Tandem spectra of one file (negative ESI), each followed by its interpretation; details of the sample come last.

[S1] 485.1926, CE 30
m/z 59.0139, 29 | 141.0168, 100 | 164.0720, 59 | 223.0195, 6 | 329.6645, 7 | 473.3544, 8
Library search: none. Ranked ion formulas (unconfirmed): C23H29ClF3N4O2-, score 0.99. If right, neutral C23H30ClF3N4O2, [M-H]-. If C23H29ClF3N4O2-: fragment formulas: 164.0720 C9H10NO2-, 141.0168 C4H4F3O2-, 59.0139 C2H3O2-. The spectrum may be mixed. RT = 0.7 min

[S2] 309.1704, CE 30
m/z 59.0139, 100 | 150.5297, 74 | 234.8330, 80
Ion formula probably C17H25O5-. This ion alone may not settle the call. The spectrum may be mixed. RT = 0.7 min

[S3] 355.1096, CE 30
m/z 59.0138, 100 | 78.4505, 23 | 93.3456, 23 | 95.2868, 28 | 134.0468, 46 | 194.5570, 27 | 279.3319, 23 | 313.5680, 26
The ion is C13H24ClN2O5S-. This ion alone may not settle the call. Much of the strong signal is not assigned to this ion. The spectrum may be mixed. RT = 0.8 min

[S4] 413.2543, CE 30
m/z 59.0137, 100 <C2H3O2-> | 68.0591, 24 | 139.0212, 24 | 316.6898, 25
Ion formula probably C22H37O7-. The spectrum may be mixed. RT = 1.0 min

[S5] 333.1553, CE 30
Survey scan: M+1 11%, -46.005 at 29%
m/z 59.0139, 100 <C2H3O2-> | 70.9984, 20 | 87.0090, 29 <C3H3O3-> | 113.0608, 28 <C6H9O2-> | 170.0059, 25 | 172.8625, 21 | 190.9527, 23 | 231.8840, 25
The ion is C15H25O8-. This scan alone may not settle the call. RT = 0.5 min

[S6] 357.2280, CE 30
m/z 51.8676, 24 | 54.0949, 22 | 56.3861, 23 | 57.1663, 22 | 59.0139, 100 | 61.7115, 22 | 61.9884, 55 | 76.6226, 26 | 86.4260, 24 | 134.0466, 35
Ion formula probably C19H33O6-. Much of the strong signal is not assigned to this ion. The spectrum may be mixed. RT = 0.7 min

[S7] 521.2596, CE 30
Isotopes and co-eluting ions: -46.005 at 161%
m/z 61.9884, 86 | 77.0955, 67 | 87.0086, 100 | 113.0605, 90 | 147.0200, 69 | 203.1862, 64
Ion formula probably C24H41O12-. This ion alone may not settle the call. Much of the strong signal is not assigned to this ion. RT = 1.2 min

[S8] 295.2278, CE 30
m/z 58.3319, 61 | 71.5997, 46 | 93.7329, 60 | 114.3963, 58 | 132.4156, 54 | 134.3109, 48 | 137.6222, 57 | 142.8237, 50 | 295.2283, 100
Ion formula probably C18H31O3-. This ion alone may not settle the call. The spectrum may be mixed. RT = 0.3 min

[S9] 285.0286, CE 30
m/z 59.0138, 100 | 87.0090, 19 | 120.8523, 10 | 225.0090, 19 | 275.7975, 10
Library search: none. Formula: undetermined. The spectrum may be mixed. RT = 0.9 min

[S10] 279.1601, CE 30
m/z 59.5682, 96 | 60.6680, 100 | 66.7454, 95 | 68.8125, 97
Ion formula probably C16H23O4-. This ion alone may not settle the call. The spectrum may be mixed. RT = 1.0 min

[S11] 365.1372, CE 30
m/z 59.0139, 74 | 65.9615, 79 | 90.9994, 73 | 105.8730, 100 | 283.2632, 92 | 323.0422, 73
Ion formula probably C14H25N2O7S-. This ion alone may not settle the call. Much of the strong signal is not assigned to this ion. The spectrum may be mixed. RT = 0.8 min

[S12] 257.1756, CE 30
m/z 59.0138, 71 <C2H3O2-> | 87.0090, 57 <C3H3O3-> | 97.0663, 37 <C6H9O-> | 220.0307, 41 | 257.1754, 100 <precursor>
Likely formula C14H26O4 ([M-H]-, ion C14H25O4-). The spectrum may be mixed. RT = 0.9 min

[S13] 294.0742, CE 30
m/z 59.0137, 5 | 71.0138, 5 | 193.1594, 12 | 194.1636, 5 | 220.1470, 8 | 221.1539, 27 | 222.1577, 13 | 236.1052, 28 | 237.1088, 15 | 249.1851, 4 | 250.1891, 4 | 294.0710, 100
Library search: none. Formula: undetermined. The spectrum may be mixed. RT = 1.1 min

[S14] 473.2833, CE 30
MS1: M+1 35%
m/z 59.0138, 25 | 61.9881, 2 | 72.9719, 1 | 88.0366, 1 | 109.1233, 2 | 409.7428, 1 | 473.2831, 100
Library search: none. Ranked ion formulas (unconfirmed): C27H41N2O3S-, score 0.24. RT = 0.6 min

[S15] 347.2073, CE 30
m/z 57.0351, 11 <C3H5O-> | 59.0138, 100 <C2H3O2-> | 80.8885, 12 | 99.0450, 14 <C5H7O2-> | 121.0317, 14 | 265.1492, 18
Ion formula probably C17H31O7-. The spectrum may be mixed. RT = 0.9 min

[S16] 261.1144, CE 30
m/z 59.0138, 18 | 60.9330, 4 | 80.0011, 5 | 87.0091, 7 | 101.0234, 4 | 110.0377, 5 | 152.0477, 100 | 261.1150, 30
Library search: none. Formula: undetermined. The spectrum may be mixed. RT = 1.2 min

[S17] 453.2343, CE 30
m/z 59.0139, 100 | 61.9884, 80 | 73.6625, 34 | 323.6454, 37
Ion formula probably C20H37O11-. This ion alone may not settle the call. Much of the strong signal is not assigned to this ion. The spectrum may be mixed. RT = 1.2 min

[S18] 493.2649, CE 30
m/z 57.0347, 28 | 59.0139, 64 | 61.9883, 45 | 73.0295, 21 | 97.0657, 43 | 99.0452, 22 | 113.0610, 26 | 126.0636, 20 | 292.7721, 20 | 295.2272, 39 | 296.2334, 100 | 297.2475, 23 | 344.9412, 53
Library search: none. Formula: undetermined. The spectrum may be mixed. RT = 1.2 min

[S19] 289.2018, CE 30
m/z 57.0346, 19 <C3H5O-> | 59.0139, 100 <C2H3O2-> | 73.0297, 20 <C3H5O2-> | 87.0088, 31 <C3H3O3-> | 113.0613, 24 <C6H9O2-> | 116.0476, 22 | 120.9167, 17 | 274.9946, 17
Ion formula probably C15H29O5-. The spectrum may be mixed. RT = 1.2 min

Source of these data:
Mass spectrometer: Thermo Orbitrap ID-X Tribrid
Sample metadata: method: negative mode lipidomics, C18; run type: pooled QC; chromatography: Reversed phase; Thermo Accucore Vanquish C18+ UHPLC (100 x 2.1mm, 1.5um); material: Worms
Title: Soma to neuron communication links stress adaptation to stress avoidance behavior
